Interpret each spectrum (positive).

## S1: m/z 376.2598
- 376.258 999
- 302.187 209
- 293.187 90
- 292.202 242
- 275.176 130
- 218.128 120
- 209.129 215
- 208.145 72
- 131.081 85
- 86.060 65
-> [M+H]+ of C21H33N3O3; best candidate, uncertain: CC(C)(C)C(=O)Nc1cc(NC(=O)C(C)(C)C)cc(NC(=O)C(C)(C)C)c1. Class: Benzene and substituted derivatives. RT = 9.3 min.
Peak formulas, by exact mass: 376.258: C21H34N3O3+ precursor; 302.187: C17H24N3O2+; 293.187: C16H25N2O3+; 292.202: C16H26N3O2+; 275.176: C16H23N2O2+; 218.128: C12H16N3O+; 209.129: C11H17N2O2+; 208.145: C11H18N3O+; 131.081: C5H11N2O2+; 86.060: C4H8NO+
Candidates for C21H33N3O3 [M+H]+, with the chance of each: CC(C)(C)C(=O)Nc1cc(NC(=O)C(C)(C)C)cc(NC(=O)C(C)(C)C)c1, p=69%; not listed, p=31%

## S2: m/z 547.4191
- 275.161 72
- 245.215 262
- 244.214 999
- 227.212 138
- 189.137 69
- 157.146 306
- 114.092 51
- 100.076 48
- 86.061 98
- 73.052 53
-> Ion formula probably C26H55N6O6+. RT = 9.3 min.
Peak formulas, by exact mass: 244.214: C11H26N5O+; 227.212: C13H27N2O+; 114.092: C6H12NO+; 100.076: C5H10NO+; 86.061: C4H8NO+
Candidates for C13H27N3O3 [2M+H]+, with the chance of each: Fragin, CCCCCCCC(=O)NCC(C(C)C)[N+]([O-])=NO, p=30%; not listed, p=70%

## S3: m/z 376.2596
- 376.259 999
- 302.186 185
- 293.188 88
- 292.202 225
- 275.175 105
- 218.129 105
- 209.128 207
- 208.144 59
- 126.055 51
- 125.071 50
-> [M+H]+ of C21H33N3O3, probably CC(C)(C)C(=O)Nc1cc(NC(=O)C(C)(C)C)cc(NC(=O)C(C)(C)C)c1. Class: Benzene and substituted derivatives. RT = 9.5 min.
Peak formulas, by exact mass: 376.259: C21H34N3O3+ precursor; 302.186: C17H24N3O2+; 293.188: C16H25N2O3+; 292.202: C16H26N3O2+ (*Nc1cc(NC(=O)C(C)(C)C)cc(NC(=O)C(C)(C)C)c1); 275.175: C16H23N2O2+ (*c1cc(NC(=O)C(C)(C)C)cc(NC(=O)C(C)(C)C)c1); 218.129: C12H16N3O+; 209.128: C11H17N2O2+; 208.144: C11H18N3O+; 126.055: C6H8NO2+; 125.071: C6H9N2O+
Candidates for C21H33N3O3 [M+H]+, with the chance of each: CC(C)(C)C(=O)Nc1cc(NC(=O)C(C)(C)C)cc(NC(=O)C(C)(C)C)c1, p=71%; not listed, p=29%

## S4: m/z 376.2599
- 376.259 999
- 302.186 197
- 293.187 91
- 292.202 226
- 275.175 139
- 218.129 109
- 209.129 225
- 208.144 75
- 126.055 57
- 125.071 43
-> [M+H]+ of C21H33N3O3, probably CC(C)(C)C(=O)Nc1cc(NC(=O)C(C)(C)C)cc(NC(=O)C(C)(C)C)c1. Class: Benzene and substituted derivatives. RT = 9.6 min.
Peak formulas, by exact mass: 376.259: C21H34N3O3+ precursor; 302.186: C17H24N3O2+; 293.187: C16H25N2O3+; 292.202: C16H26N3O2+ (*Nc1cc(NC(=O)C(C)(C)C)cc(NC(=O)C(C)(C)C)c1); 275.175: C16H23N2O2+ (*c1cc(NC(=O)C(C)(C)C)cc(NC(=O)C(C)(C)C)c1); 218.129: C12H16N3O+; 209.129: C11H17N2O2+; 208.144: C11H18N3O+; 126.055: C6H8NO2+; 125.071: C6H9N2O+
Candidates for C21H33N3O3 [M+H]+, with the chance of each: CC(C)(C)C(=O)Nc1cc(NC(=O)C(C)(C)C)cc(NC(=O)C(C)(C)C)c1, p=71%; not listed, p=29%

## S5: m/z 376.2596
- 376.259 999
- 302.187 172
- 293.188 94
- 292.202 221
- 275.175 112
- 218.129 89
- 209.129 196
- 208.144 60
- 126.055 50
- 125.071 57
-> [M+H]+ of C21H33N3O3, probably CC(C)(C)C(=O)Nc1cc(NC(=O)C(C)(C)C)cc(NC(=O)C(C)(C)C)c1. Class: Benzene and substituted derivatives. RT = 9.6 min.
Peak formulas, by exact mass: 376.259: C21H34N3O3+ precursor; 302.187: C17H24N3O2+; 292.202: C16H26N3O2+ (*Nc1cc(NC(=O)C(C)(C)C)cc(NC(=O)C(C)(C)C)c1); 275.175: C16H23N2O2+ (*c1cc(NC(=O)C(C)(C)C)cc(NC(=O)C(C)(C)C)c1); 218.129: C12H16N3O+; 209.129: C11H17N2O2+; 208.144: C11H18N3O+; 126.055: C6H8NO2+; 125.071: C6H9N2O+
Candidates for C21H33N3O3 [M+H]+, with the chance of each: CC(C)(C)C(=O)Nc1cc(NC(=O)C(C)(C)C)cc(NC(=O)C(C)(C)C)c1, p=71%; not listed, p=29%

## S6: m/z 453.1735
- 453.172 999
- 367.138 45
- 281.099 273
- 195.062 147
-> [M+Na]+ of C20H30O10; best candidate, uncertain: CC1CC(=O)OC(C)CC(=O)OC(C)CC(=O)OC(C)CC(=O)OC(C)CC(=O)O1. Class: Carboxylic acids and derivatives. RT = 9.6 min.
Peak formulas, by exact mass: 453.172: C20H30NaO10+ precursor; 281.099: C12H18NaO6+; 195.062: C8H12NaO4+
Candidates for C20H30O10 [M+Na]+, with the chance of each: CC1CC(=O)OC(C)CC(=O)OC(C)CC(=O)OC(C)CC(=O)OC(C)CC(=O)O1, p=51%; CCC1OC(=O)C(CC)OC(=O)C(CC)OC(=O)C(CC)OC(=O)C(CC)OC1=O, p=4%; not listed, p=45%

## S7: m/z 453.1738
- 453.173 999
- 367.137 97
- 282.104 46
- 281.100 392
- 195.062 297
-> [M+Na]+ of C20H30O10; best candidate, uncertain: CC1CC(=O)OC(C)CC(=O)OC(C)CC(=O)OC(C)CC(=O)OC(C)CC(=O)O1. Class: Carboxylic acids and derivatives. RT = 9.7 min.
Peak formulas, by exact mass: 453.173: C20H30NaO10+ precursor; 195.062: C8H12NaO4+
Candidates for C20H30O10 [M+Na]+, with the chance of each: CC1CC(=O)OC(C)CC(=O)OC(C)CC(=O)OC(C)CC(=O)OC(C)CC(=O)O1, p=51%; CCC1OC(=O)C(CC)OC(=O)C(CC)OC(=O)C(CC)OC(=O)C(CC)OC1=O, p=4%; not listed, p=45%

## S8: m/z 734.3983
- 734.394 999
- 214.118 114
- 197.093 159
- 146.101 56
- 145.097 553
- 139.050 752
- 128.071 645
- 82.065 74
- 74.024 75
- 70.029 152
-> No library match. No confident formula. By mass alone: 82.065 C5H8N+, 74.024 C2H4NO2+, 70.029 C3H4NO+. RT = 9.7 min

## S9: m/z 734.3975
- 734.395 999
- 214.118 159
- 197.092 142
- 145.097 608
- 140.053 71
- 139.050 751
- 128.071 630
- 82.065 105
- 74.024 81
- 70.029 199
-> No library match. No confident formula. By mass alone: 145.097 C6H13N2O2+, 82.065 C5H8N+, 74.024 C2H4NO2+, 70.029 C3H4NO+. RT = 9.8 min

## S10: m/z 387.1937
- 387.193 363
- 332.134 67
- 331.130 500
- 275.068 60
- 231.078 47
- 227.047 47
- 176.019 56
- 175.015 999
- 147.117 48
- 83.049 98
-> Ion formula probably C21H27N2O5+. RT = 9.8 min.
Peak formulas, by exact mass: 387.193: C21H27N2O5+ precursor; 331.130: C17H19N2O5+; 275.068: C13H11N2O5+; 231.078: C12H11N2O3+; 227.047: C12H7N2O3+; 147.117: C11H15+; 83.049: C5H7O+

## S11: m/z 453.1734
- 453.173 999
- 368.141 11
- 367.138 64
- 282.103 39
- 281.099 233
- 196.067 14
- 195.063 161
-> [M+Na]+ of C20H30O10; best candidate, uncertain: CC1CC(=O)OC(C)CC(=O)OC(C)CC(=O)OC(C)CC(=O)OC(C)CC(=O)O1. Class: Carboxylic acids and derivatives. RT = 9.9 min.
Peak formulas, by exact mass: 453.173: C20H30NaO10+ precursor; 281.099: C12H18NaO6+; 195.063: C8H12NaO4+
Candidates for C20H30O10 [M+Na]+, with the chance of each: CC1CC(=O)OC(C)CC(=O)OC(C)CC(=O)OC(C)CC(=O)OC(C)CC(=O)O1, p=51%; CCC1OC(=O)C(CC)OC(=O)C(CC)OC(=O)C(CC)OC(=O)C(CC)OC1=O, p=4%; not listed, p=45%

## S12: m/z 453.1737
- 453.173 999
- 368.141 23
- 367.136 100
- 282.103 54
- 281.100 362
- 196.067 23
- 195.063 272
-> [M+Na]+ of C20H30O10; best candidate, uncertain: CC1CC(=O)OC(C)CC(=O)OC(C)CC(=O)OC(C)CC(=O)OC(C)CC(=O)O1. Class: Carboxylic acids and derivatives. RT = 9.9 min.
Peak formulas, by exact mass: 453.173: C20H30NaO10+ precursor; 281.100: C12H18NaO6+; 195.063: C8H12NaO4+
Candidates for C20H30O10 [M+Na]+, with the chance of each: CC1CC(=O)OC(C)CC(=O)OC(C)CC(=O)OC(C)CC(=O)OC(C)CC(=O)O1, p=51%; CCC1OC(=O)C(CC)OC(=O)C(CC)OC(=O)C(CC)OC(=O)C(CC)OC1=O, p=4%; not listed, p=45%

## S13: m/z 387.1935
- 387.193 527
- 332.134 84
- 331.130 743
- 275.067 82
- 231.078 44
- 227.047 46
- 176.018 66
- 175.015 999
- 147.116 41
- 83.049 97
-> Ion formula probably C21H27N2O5+. RT = 10.1 min.
Peak formulas, by exact mass: 387.193: C21H27N2O5+ precursor; 331.130: C17H19N2O5+; 275.067: C13H11N2O5+; 231.078: C12H11N2O3+; 227.047: C12H7N2O3+; 147.116: C11H15+; 83.049: C5H7O+

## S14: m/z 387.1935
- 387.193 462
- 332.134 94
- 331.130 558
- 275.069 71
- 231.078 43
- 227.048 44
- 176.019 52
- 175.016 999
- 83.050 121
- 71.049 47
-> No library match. Candidate ion formulas, none certain: C19H32O6P+ (86% of fragment height); C24H28NaO3+ (86% of fragment height). Top candidate: [M+H]+ of C19H31O6P. Assuming C19H32O6P+: peaks explained: 331.130 C15H24O6P+, 275.069 C11H16O6P+, 231.078 C10H16O4P+, 227.048 C10H12O4P+, 175.016 C6H8O4P+, 83.050 C5H7O+, 71.049 C4H7O+. Neutral losses: C4H8 to 331.130. RT = 10.1 min

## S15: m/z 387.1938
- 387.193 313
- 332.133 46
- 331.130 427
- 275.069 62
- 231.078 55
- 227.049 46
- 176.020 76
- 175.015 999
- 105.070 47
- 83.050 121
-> Ion formula probably C21H27N2O5+. RT = 10.1 min.
Peak formulas, by exact mass: 387.193: C21H27N2O5+ precursor; 331.130: C17H19N2O5+; 275.069: C13H11N2O5+; 231.078: C12H11N2O3+; 105.070: C8H9+; 83.050: C5H7O+

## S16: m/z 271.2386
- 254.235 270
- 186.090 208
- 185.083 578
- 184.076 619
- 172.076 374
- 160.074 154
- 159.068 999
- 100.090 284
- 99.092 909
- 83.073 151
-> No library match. No confident formula. By mass alone: 99.092 C5H11N2+. RT = 10.6 min

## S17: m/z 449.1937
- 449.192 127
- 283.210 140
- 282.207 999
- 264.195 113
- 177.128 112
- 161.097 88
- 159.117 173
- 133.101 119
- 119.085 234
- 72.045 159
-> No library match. Candidate ion formulas, none certain: C22H29N2O8+ (93% of fragment height). By mass alone: 159.117 C12H15+, 133.101 C10H13+, 119.085 C9H11+, 72.045 C3H6NO+. RT = 10.7 min

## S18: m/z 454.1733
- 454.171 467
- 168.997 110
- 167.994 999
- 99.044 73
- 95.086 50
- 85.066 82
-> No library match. Candidate ion formulas, none certain: C21H28NO10+ (100% of fragment height). By mass alone: 85.066 C5H9O+. RT = 11.0 min

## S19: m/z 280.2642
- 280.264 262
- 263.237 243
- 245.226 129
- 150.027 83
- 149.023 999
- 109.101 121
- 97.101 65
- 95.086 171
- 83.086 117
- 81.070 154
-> Composition C18H34NO+; not identified further. RT = 13.6 min

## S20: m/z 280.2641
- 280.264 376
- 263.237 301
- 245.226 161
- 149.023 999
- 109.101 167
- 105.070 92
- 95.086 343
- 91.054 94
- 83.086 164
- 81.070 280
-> Composition C18H34NO+; not identified further. RT = 13.7 min.
Peak formulas, by exact mass: 280.264: C18H34NO+ precursor; 263.237: C18H31O+; 245.226: C18H29+; 109.101: C8H13+; 105.070: C8H9+; 95.086: C7H11+; 91.054: C7H7+; 83.086: C6H11+; 81.070: C6H9+

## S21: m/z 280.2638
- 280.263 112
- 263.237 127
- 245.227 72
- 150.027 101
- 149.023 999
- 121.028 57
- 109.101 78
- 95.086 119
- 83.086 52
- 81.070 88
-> Ion formula probably C18H34NO+. Much of the strong signal is not assigned to this ion. RT = 13.9 min

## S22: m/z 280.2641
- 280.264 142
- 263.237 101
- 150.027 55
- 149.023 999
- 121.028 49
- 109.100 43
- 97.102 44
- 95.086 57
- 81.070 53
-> Ion formula probably C18H34NO+. Much of the strong signal is not assigned to this ion. RT = 13.9 min

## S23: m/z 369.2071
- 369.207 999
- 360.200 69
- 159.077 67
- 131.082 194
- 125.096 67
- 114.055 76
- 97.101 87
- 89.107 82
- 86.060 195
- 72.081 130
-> Ion formula probably C18H34NaO4S+. Another ion of the same compound would help confirm this. RT = 14.4 min

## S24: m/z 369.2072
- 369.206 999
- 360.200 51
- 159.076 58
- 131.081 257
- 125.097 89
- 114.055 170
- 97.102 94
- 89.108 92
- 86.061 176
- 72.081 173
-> Ion formula probably C18H34NaO4S+. Another ion of the same compound would help confirm this. RT = 14.4 min

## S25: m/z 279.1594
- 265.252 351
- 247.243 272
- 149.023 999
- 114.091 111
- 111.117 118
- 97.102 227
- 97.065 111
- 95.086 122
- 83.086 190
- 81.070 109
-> Ion C16H23O4+, likely [M+H]+ of C16H22O4; structure open. Class: Benzene and substituted derivatives. RT = 14.8 min.
Peak formulas, by exact mass: 149.023: C8H5O3+; 111.117: C8H15+; 97.102: C7H13+; 97.065: C6H9O+; 95.086: C7H11+; 83.086: C6H11+; 81.070: C6H9+

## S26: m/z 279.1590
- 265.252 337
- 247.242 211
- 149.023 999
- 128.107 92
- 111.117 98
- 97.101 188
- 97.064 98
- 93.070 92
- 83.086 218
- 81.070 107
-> Ion C16H23O4+, likely [M+H]+ of C16H22O4; structure open. Class: Benzene and substituted derivatives. RT = 14.9 min.
Peak formulas, by exact mass: 149.023: C8H5O3+; 111.117: C8H15+; 97.101: C7H13+; 97.064: C6H9O+; 93.070: C7H9+; 83.086: C6H11+; 81.070: C6H9+

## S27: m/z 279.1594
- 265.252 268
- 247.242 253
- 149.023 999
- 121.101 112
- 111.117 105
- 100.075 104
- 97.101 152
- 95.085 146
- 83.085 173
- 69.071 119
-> Ion C16H23O4+, likely [M+H]+ of C16H22O4; structure open. Class: Benzene and substituted derivatives. RT = 14.9 min.
Peak formulas, by exact mass: 149.023: C8H5O3+; 121.101: C9H13+; 111.117: C8H15+; 97.101: C7H13+; 95.085: C7H11+; 83.085: C6H11+; 69.071: C5H9+
Candidates for C16H22O4 [M+H]+, with the chance of each: Dibutyl phthalate, CCCCOC(=O)c1ccccc1C(=O)OCCCC, p=30%; Diisobutyl phthalate, CC(C)COC(=O)c1ccccc1C(=O)OCC(C)C, p=6%; not listed, p=64%

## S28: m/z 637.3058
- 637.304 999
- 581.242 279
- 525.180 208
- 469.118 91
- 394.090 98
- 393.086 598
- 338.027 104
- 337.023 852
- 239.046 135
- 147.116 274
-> Ion formula probably C33H51O8P2+. Class: Organic phosphoric acids and derivatives. RT = 15.6 min.
Peak formulas, by exact mass: 637.304: C33H51O8P2+ precursor; 581.242: C29H43O8P2+; 525.180: C25H35O8P2+; 469.118: C21H27O8P2+; 393.086: C15H23O8P2+; 147.116: C11H15+

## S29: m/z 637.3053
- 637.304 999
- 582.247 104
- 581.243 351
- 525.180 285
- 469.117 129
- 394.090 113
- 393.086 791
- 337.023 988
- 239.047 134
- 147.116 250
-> Ion formula probably C33H51O8P2+. RT = 15.6 min.
Peak formulas, by exact mass: 637.304: C33H51O8P2+ precursor; 581.243: C29H43O8P2+; 525.180: C25H35O8P2+; 469.117: C21H27O8P2+; 393.086: C15H23O8P2+; 147.116: C11H15+

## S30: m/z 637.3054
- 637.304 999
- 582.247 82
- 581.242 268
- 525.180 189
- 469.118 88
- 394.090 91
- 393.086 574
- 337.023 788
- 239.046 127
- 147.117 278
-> Ion C33H51O8P2+, likely [M+H]+ of C33H50O8P2; structure open. Class: Organic phosphoric acids and derivatives. RT = 15.8 min.
Peak formulas, by exact mass: 637.304: C33H51O8P2+ precursor; 581.242: C29H43O8P2+; 525.180: C25H35O8P2+; 469.118: C21H27O8P2+; 393.086: C15H23O8P2+; 147.117: C11H15+
Candidates for C33H50O8P2 [M+H]+, with the chance of each: CC(C)(C)c1ccc(OP2(=O)OCC3(CO2)COP(=O)(Oc2ccc(C(C)(C)C)cc2C(C)(C)C)OC3)c(C(C)(C)C)c1, p=48%; not listed, p=52%

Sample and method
Sample origin: Burkholderia cenocepacia
Mass spectrometer: impact II
Preparation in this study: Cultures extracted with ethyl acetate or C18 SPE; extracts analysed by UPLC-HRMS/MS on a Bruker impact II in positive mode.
Sample metadata: extract: C18 SPE; genotype: wild type; strain: K56-2; medium: M9 minimal medium; method: positive mode, impact II
Dataset: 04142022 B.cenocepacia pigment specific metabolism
